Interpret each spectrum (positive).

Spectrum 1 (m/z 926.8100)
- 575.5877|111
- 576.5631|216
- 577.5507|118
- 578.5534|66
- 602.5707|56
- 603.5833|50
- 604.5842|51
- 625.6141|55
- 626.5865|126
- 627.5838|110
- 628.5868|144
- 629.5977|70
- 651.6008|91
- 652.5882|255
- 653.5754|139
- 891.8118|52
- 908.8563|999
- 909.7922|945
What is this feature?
Best ion formula, uncertain: C59H106NO6+. The selected precursor is its M+2 isotope peak. Observed at 27.5 min.

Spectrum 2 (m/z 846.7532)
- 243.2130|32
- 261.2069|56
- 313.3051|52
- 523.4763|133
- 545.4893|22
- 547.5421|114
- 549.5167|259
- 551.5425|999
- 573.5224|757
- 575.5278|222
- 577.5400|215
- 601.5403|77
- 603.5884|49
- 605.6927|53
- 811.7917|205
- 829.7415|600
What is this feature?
Assigned ions: 601.5403 C36H73O6+, 573.5224 C38H69O3+. Best ion formula, uncertain: C53H100NO6+. Estimated probability 0.80. Observed at 27.6 min.

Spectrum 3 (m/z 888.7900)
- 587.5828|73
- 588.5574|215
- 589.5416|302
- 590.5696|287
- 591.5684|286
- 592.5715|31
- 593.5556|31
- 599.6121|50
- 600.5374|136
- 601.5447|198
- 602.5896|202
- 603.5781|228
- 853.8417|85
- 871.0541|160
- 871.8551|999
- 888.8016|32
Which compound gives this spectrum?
Best ion formula, uncertain: C56H104NO6+. The selected precursor is its M+2 isotope peak. Observed at 27.6 min.

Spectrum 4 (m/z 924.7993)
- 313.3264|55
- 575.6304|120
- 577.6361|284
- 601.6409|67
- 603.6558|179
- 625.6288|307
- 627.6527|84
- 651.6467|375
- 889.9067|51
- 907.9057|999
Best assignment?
Best ion formula, uncertain: C59H106NO6+. Observed at 27.6 min.

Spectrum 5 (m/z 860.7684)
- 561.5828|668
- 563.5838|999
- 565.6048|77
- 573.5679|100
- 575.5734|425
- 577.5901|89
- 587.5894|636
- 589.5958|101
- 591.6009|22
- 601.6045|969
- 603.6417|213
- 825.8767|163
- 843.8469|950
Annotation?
Best ion formula, uncertain: C54H102NO6+. This scan alone may not settle the call. Observed at 27.6 min.

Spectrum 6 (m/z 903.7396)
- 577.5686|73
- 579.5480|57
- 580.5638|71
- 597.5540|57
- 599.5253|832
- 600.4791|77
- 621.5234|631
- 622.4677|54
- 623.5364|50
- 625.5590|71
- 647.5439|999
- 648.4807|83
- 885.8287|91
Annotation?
The ion is C57H100NaO6+. Likely class: Glycerolipids. This scan alone may not settle the call. Estimated probability 0.94. Observed at 27.6 min.

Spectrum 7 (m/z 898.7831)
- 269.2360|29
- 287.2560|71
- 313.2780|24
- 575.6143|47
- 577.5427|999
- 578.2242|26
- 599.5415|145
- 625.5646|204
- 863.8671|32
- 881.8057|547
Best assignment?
Best ion formula, uncertain: C57H104NO6+. This scan alone may not settle the call. Estimated probability 0.84. Observed at 27.6 min.

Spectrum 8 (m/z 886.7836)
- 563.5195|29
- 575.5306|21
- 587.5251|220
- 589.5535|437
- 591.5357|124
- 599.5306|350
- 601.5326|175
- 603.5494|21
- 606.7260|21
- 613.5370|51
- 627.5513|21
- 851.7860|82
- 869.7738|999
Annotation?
Main product ions: 591.5357 C38H71O4+, 589.5535 C39H73O3+, 587.5251 C35H71O6+. Best ion formula, uncertain: C56H104NO6+. Observed at 27.7 min.

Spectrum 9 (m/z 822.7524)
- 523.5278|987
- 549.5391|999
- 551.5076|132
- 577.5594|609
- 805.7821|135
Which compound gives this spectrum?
Best ion formula, uncertain: C51H100NO6+. This scan alone may not settle the call. Observed at 27.7 min.

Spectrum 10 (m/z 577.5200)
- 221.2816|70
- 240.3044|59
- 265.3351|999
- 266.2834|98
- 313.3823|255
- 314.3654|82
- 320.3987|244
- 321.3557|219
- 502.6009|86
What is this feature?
The ion is C37H69O4+. This scan alone may not settle the call. Observed at 27.7 min.

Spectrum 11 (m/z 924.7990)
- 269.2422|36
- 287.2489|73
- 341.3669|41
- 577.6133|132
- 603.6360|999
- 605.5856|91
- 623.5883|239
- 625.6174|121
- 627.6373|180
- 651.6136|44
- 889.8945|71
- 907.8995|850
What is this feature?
Best ion formula, uncertain: C59H106NO6+. This scan alone may not settle the call. Observed at 27.7 min.

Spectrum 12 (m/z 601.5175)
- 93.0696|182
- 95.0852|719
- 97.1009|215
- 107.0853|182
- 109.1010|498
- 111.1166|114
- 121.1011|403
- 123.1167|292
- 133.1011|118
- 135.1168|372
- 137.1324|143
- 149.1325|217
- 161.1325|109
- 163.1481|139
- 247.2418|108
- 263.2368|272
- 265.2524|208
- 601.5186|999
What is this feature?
Peaks explained: 109.1010 C8H13+, 95.0852 C7H11+. Best ion formula, uncertain: C39H69O4+. Estimated probability 0.85. Observed at 27.7 min.

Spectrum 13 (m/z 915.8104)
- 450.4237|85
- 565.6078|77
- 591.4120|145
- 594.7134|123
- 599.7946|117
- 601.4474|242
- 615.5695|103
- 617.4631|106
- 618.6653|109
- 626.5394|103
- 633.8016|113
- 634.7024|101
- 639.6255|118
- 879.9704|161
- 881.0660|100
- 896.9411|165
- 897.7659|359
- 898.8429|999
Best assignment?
Best ion formula, uncertain: C57H107N2O6+. Another ion of the same compound would help confirm this. Some main peaks are unassigned, so the spectrum may be mixed. Observed at 27.8 min.

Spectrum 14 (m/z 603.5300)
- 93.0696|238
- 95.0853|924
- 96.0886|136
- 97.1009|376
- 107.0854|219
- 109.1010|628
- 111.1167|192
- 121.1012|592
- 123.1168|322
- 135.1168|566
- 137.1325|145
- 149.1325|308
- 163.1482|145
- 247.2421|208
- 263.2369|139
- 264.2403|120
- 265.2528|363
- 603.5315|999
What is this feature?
Tentative formulas, best first: C34H71N2O6+ (87% of fragment height). If C34H71N2O6+: assigned ions: 265.2528 C18H33O+, 135.1168 C10H15+, 121.1012 C9H13+, 109.1010 C8H13+, 97.1009 C7H13+, 95.0853 C7H11+. Observed at 27.8 min.

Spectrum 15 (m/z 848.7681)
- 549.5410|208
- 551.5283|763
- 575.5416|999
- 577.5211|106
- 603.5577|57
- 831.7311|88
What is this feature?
Best ion formula, uncertain: C53H102NO6+. This scan alone may not settle the call. Observed at 27.8 min.

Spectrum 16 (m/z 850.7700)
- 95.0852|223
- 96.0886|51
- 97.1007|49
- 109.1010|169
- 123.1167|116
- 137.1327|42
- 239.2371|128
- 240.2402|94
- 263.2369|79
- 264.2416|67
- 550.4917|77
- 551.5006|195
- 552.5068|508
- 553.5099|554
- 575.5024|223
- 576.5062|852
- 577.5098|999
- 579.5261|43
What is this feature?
By mass alone: 123.1167 C9H15+, 109.1010 C8H13+, 95.0852 C7H11+. Observed at 27.8 min.

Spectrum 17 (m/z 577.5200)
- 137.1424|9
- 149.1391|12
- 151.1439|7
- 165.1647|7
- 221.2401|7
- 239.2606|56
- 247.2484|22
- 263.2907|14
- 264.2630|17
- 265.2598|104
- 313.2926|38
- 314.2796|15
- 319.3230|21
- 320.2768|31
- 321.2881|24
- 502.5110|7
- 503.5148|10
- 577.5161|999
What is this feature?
The ion is C37H69O4+. This scan alone may not settle the call. Observed at 27.9 min.

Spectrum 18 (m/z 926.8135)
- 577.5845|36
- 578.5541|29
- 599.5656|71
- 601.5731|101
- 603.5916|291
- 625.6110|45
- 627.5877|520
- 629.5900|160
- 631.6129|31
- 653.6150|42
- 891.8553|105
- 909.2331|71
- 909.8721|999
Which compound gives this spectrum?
The ion is C59H108NO6+. This scan alone may not settle the call. Some main peaks are unassigned, so the spectrum may be mixed. Observed at 27.9 min.

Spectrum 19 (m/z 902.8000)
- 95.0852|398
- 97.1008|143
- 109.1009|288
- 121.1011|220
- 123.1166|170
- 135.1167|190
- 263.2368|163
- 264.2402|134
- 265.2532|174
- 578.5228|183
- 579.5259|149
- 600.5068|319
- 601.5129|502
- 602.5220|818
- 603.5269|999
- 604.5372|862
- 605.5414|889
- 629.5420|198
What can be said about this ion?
By mass alone: 135.1167 C10H15+, 123.1166 C9H15+, 121.1011 C9H13+, 109.1009 C8H13+, 97.1008 C7H13+, 95.0852 C7H11+. Observed at 27.9 min.

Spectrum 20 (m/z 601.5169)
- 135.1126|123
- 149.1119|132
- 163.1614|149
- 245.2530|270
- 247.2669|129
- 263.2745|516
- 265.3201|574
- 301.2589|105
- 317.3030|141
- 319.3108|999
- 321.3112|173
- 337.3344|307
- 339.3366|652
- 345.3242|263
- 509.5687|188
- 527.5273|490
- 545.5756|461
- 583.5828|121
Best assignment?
Best ion formula, uncertain: C39H69O4+. This scan alone may not settle the call. Observed at 27.9 min.

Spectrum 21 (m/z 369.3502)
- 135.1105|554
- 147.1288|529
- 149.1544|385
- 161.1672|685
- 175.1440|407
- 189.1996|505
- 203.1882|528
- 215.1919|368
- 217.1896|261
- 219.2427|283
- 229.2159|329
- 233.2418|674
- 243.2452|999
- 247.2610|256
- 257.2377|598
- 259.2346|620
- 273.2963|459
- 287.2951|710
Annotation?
Best ion formula, uncertain: C27H45+. This scan alone may not settle the call. Some main peaks are unassigned, so the spectrum may be mixed. Observed at 28.0 min.

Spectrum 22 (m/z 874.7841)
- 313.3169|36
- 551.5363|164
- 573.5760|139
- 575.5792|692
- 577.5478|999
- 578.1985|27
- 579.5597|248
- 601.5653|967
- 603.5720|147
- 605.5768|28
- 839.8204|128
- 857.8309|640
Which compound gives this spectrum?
The ion is C55H104NO6+. This scan alone may not settle the call. Observed at 28.0 min.

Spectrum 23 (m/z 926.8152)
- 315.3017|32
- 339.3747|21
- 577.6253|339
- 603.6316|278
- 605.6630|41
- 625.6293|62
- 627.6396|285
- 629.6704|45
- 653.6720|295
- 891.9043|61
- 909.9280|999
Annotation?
Best ion formula, uncertain: C59H108NO6+. Observed at 28.0 min.

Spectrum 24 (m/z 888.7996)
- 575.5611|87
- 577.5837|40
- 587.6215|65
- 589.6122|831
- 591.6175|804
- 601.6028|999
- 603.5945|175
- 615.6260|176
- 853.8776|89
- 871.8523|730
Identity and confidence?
Best ion formula, uncertain: C56H106NO6+. Observed at 28.1 min.

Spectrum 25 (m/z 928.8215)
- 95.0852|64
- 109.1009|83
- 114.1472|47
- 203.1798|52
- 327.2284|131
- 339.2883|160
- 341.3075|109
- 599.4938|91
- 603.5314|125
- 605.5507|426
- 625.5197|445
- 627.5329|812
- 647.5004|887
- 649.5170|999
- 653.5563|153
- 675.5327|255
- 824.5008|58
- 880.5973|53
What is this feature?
The ion is C59H108NO6+. The selected precursor is its M+2 isotope peak. Observed at 28.1 min.

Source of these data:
Organism or sample type: Homo sapiens
Mass spectrometer: LTQ Velos ETD
Method: LC-MS/MS lipidomics positive mode
Clinical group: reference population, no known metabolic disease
Material: blood plasma
Study: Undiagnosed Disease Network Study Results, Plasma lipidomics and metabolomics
